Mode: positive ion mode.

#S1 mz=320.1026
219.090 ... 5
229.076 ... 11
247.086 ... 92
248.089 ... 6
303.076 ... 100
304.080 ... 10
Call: Likely formula C18H13N3O3 ([M+H]+, ion C18H14N3O3+). Elutes at 6.5 min.
Peak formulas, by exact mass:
- 229.076 C16H9N2+ (loss of C2H5NO3)
- 247.086 C16H11N2O+ (loss of C2H3NO2)
- 303.076 C18H11N2O3+ (loss of NH3)

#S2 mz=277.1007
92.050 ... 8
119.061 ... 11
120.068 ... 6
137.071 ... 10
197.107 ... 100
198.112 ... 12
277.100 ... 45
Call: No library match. Formula candidates: C14H17N2O2S+ (score 0.35, explains 64%). Small ions: 137.071 C7H9N2O+, 119.061 C7H7N2+, 92.050 C6H6N+. Elutes at 6.6 min.

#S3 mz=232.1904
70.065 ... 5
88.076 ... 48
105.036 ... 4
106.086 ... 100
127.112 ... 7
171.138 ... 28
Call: Likely N,N-bis(2-hydroxyethyl)octanamide, CCCCCCCC(=O)N(CCO)CCO (C12H25NO3, [M+H]+). Likely class: Fatty Acyls. Elutes at 6.8 min.
Chance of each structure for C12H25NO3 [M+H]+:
- 78% N,N-bis(2-hydroxyethyl)octanamide, CCCCCCCC(=O)N(CCO)CCO
- 22% none of these
Peak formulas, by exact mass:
- 70.065 C4H8N+ (loss of C8H18O3)
- 88.076 C4H10NO+ (loss of C8H16O2)
- 106.086 C4H12NO2+ (piece *N(CCO)CCO)
- 127.112 C8H15O+ (piece *C(=O)CCCCCCC)
- 171.138 C10H19O2+ (loss of C2H7NO)

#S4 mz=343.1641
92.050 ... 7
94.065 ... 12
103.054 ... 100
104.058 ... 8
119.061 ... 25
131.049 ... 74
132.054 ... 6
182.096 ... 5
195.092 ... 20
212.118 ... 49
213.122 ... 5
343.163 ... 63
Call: Best ion formula, uncertain: C22H20N3O+. What was isolated is the M+1 isotope of that ion. Elutes at 6.8 min.

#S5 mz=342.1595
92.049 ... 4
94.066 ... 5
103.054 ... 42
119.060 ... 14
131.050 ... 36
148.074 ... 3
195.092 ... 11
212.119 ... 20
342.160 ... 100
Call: Likely N-(N,N'-diphenylcarbamimidoyl)-3-phenylprop-2-enamide, O=C(C=Cc1ccccc1)NC(=Nc1ccccc1)Nc1ccccc1 (C22H19N3O, [M+H]+). Likely class: Cinnamic acids and derivatives. Elutes at 6.8 min.
Chance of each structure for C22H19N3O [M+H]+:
- 72% N-(N,N'-diphenylcarbamimidoyl)-3-phenylprop-2-enamide, O=C(C=Cc1ccccc1)NC(=Nc1ccccc1)Nc1ccccc1
- 28% none of these
Peak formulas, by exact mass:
- 92.049 C6H6N+ (piece *Nc1ccccc1)
- 103.054 C8H7+ (piece *C=Cc1ccccc1)
- 119.060 C7H7N2+
- 131.050 C9H7O+ (piece *C(=O)C=Cc1ccccc1)
- 195.092 C13H11N2+ (piece *C(=Nc1ccccc1)Nc1ccccc1)
- 212.119 C13H14N3+ (piece *NC(=Nc1ccccc1)Nc1ccccc1)
- 342.160 C22H20N3O+ precursor

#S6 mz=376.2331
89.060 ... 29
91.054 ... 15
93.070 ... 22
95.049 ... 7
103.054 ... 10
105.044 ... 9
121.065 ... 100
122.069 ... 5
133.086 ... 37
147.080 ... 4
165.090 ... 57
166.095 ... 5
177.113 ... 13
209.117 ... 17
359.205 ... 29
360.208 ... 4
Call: Likely OCCOCCOCCOCCOCCOCCOc1ccccc1 (C18H30O7, [M+NH4]+). Likely class: Phenol ethers. Elutes at 6.8 min.
Chance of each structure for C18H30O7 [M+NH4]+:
- 77% OCCOCCOCCOCCOCCOCCOc1ccccc1
- 23% none of these
Peak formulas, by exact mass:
- 89.060 C4H9O2+ (piece *CCOCCO)
- 91.054 C7H7+
- 93.070 C7H9+
- 95.049 C6H7O+ (piece *Oc1ccccc1)
- 103.054 C8H7+
- 121.065 C8H9O+ (piece *CCOc1ccccc1)
- 133.086 C6H13O3+ (piece *CCOCCOCCO)
- 147.080 C10H11O+
- 165.090 C10H13O2+ (piece *CCOCCOc1ccccc1)
- 177.113 C8H17O4+ (piece *CCOCCOCCOCCO)
- 359.205 C18H31O7+ (loss of NH3)

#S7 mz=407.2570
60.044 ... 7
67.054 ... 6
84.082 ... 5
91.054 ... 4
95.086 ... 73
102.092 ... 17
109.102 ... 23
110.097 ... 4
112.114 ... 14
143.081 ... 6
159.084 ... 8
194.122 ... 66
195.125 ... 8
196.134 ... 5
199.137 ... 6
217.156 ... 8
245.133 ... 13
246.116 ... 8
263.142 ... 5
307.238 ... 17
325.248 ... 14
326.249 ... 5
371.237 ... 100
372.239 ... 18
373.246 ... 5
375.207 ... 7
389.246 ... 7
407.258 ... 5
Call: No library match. Formula candidates: C19H39N2O5S+ (score 0.15, explains 90%). Precursor loses 2 H2O to 371.237. Small ions: 143.081 C6H11N2O2+, 109.102 C8H13+, 102.092 C5H12NO+, 95.086 C7H11+, 67.054 C5H7+, 60.044 C2H6NO+. Elutes at 6.9 min.

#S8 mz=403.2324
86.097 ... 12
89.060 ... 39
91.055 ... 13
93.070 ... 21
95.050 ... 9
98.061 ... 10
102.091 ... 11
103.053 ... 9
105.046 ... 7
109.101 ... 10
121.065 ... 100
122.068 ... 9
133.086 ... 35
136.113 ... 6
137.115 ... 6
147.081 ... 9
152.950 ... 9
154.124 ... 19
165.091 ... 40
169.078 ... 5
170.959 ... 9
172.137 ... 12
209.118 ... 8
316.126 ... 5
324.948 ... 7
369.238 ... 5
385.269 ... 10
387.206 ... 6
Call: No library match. No formula scored well. Small ions: 136.113 C9H14N+, 109.101 C8H13+, 103.053 C8H7+, 98.061 C5H8NO+, 95.050 C6H7O+, 93.070 C7H9+, 89.060 C4H9O2+, 86.097 C5H12N+. Often a marker: 89.060 (polyethylene glycol unit); isomers are possible. Elutes at 7.0 min.

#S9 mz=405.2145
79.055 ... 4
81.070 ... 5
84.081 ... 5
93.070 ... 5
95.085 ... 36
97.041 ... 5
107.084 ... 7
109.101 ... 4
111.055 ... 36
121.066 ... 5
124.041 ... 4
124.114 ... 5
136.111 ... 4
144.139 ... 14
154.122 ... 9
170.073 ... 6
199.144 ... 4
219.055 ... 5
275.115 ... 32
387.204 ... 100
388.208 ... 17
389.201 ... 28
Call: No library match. No formula scored well. Precursor loses H2O to 387.204. Small ions: 144.139 C8H18NO+, 111.055 C5H7N2O+, 95.085 C7H11+, 84.081 C5H10N+. Elutes at 7.0 min.

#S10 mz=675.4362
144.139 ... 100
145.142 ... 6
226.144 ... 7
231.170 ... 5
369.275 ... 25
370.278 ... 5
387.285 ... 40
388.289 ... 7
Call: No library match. Formula candidates: C41H59N2O6+ (score 0.09, explains 87%). Small ions: 144.139 C8H18NO+. Elutes at 7.1 min.

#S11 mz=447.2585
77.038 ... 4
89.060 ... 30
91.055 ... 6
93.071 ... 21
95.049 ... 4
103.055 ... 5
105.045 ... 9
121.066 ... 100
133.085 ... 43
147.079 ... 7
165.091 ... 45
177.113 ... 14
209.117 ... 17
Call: [M+H]+ of C22H38O9; best candidate, uncertain: OCCOCCOCCOCCOCCOCCOCCOCCOc1ccccc1. Likely class: Phenol ethers. Elutes at 7.1 min.
Chance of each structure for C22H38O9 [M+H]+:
- 61% OCCOCCOCCOCCOCCOCCOCCOCCOc1ccccc1
- 39% none of these
Peak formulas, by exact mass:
- 77.038 C6H5+
- 89.060 C4H9O2+
- 91.055 C7H7+
- 93.071 C7H9+
- 95.049 C6H7O+
- 103.055 C8H7+
- 121.066 C8H9O+
- 133.085 C6H13O3+
- 147.079 C10H11O+
- 165.091 C10H13O2+
- 177.113 C8H17O4+
- 209.117 C12H17O3+

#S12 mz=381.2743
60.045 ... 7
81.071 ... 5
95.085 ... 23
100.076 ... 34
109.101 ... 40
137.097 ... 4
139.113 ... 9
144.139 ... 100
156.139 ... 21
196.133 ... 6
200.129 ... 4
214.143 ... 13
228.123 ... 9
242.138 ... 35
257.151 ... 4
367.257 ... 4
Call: Best ion formula, uncertain: C21H37N2O4+. Elutes at 7.2 min.
Peak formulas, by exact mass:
- 60.045 C2H6NO+
- 95.085 C7H11+
- 100.076 C5H10NO+
- 109.101 C8H13+
- 137.097 C9H13O+
- 144.139 C8H18NO+
- 156.139 C9H18NO+
- 196.133 C11H18NO2+ (loss of C10H19NO2)
- 200.129 C10H18NO3+ (loss of C11H19NO)
- 214.143 C11H20NO3+ (loss of C10H17NO)
- 228.123 C11H18NO4+ (loss of C10H19N)
- 242.138 C12H20NO4+ (loss of C9H17N)

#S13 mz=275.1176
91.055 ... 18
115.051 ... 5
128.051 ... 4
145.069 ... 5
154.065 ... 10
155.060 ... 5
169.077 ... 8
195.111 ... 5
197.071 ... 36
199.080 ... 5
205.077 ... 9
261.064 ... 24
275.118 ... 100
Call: Best ion formula, uncertain: C18H15N2O+. Elutes at 7.3 min.
Chance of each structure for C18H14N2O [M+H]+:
- 16% Pimprinaphine, c1ccc(Cc2ncc(-c3c[nH]c4ccccc34)o2)cc1
- 3% 2-benzyl-1H-pyrrolo[3,4-b]quinolin-3-one, O=C1c2nc3ccccc3cc2CN1Cc1ccccc1
- 81% none of these
Peak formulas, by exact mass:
- 91.055 C7H7+ (loss of C11H8N2O)
- 154.065 C11H8N+ (loss of C7H7NO)
- 155.060 C10H7N2+ (loss of C8H8O)
- 169.077 C11H9N2+ (loss of C7H6O)
- 197.071 C12H9N2O+ (loss of C6H6)
- 275.118 C18H15N2O+ precursor

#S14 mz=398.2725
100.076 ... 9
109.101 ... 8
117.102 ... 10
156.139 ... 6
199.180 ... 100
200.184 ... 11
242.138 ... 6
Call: Likely formula C21H36N2O5 ([M+H]+, ion C21H37N2O5+). What was isolated is the M+1 isotope of that ion. Elutes at 7.5 min.

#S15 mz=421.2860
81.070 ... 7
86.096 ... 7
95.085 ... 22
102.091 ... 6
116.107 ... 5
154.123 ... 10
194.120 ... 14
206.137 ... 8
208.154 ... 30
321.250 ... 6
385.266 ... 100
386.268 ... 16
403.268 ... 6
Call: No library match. No formula scored well. Precursor loses 2 H2O to 385.266. Small ions: 154.123 C9H16NO+, 95.085 C7H11+, 86.096 C5H12N+, 81.070 C6H9+. Elutes at 7.5 min.

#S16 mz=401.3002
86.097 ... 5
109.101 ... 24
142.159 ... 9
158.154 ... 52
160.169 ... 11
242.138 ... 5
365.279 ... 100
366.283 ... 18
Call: Best ion formula, uncertain: C21H41N2O5+. A better scan would help confirm this. Elutes at 7.5 min.
Peak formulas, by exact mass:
- 86.097 C5H12N+
- 109.101 C8H13+
- 142.159 C9H20N+
- 158.154 C9H20NO+
- 160.169 C9H22NO+
- 242.138 C12H20NO4+ (loss of C9H21NO)
- 365.279 C21H37N2O3+ (loss of 2 H2O)

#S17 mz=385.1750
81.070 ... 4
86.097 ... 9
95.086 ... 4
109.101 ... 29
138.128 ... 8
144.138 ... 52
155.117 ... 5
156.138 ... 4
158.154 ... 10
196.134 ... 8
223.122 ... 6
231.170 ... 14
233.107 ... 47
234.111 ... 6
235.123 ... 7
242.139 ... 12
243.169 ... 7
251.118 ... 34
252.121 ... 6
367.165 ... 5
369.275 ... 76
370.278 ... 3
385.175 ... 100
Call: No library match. No formula scored well. Small ions: 138.128 C9H16N+, 109.101 C8H13+, 95.086 C7H11+, 86.097 C5H12N+. Elutes at 7.5 min.

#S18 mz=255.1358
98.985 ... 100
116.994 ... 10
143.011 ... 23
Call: Best ion formula, uncertain: C10H24O5P+. Likely class: Organic phosphoric acids and derivatives. Elutes at 7.5 min.
Peak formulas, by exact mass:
- 98.985 H4O4P+ (loss of C10H20O)
- 143.011 C2H8O5P+ (loss of C8H16)

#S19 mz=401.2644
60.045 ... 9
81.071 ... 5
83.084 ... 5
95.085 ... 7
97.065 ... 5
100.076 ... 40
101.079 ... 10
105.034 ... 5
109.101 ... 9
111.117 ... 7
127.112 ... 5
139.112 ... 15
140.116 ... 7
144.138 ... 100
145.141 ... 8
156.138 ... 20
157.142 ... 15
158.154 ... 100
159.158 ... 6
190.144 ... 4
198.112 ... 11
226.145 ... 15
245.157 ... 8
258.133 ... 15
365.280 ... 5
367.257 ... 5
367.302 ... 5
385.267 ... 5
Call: Likely formula C20H36N2O6 ([M+H]+, ion C20H37N2O6+). Likely class: Carboxylic acids and derivatives. A better scan would help confirm this. Elutes at 7.6 min.
Chance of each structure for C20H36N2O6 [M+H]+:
- 15% C=C(C)CC(NC(=O)C(CO)NC(=O)CCCCC(C)C)C(O)C1(CO)CO1 (in silico)
- 85% none of these
Peak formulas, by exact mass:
- 60.045 C2H6NO+
- 81.071 C6H9+
- 95.085 C7H11+
- 97.065 C6H9O+
- 100.076 C5H10NO+
- 105.034 C7H5O+
- 109.101 C8H13+
- 111.117 C8H15+
- 127.112 C8H15O+
- 139.112 C9H15O+
- 144.138 C8H18NO+
- 156.138 C9H18NO+
- 158.154 C9H20NO+
- 190.144 C9H20NO3+
- 198.112 C10H16NO3+
- 226.145 C12H20NO3+ (loss of C8H17NO3)
- 258.133 C12H20NO5+ (loss of C8H17NO)

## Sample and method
Organism or sample type: Streptomyces sp. BRA-346
Acquired on: ESI-qQTOF Impact II
Treatment: sodium butyrate
Dose: 50 uM
Medium: A1 medium
Project: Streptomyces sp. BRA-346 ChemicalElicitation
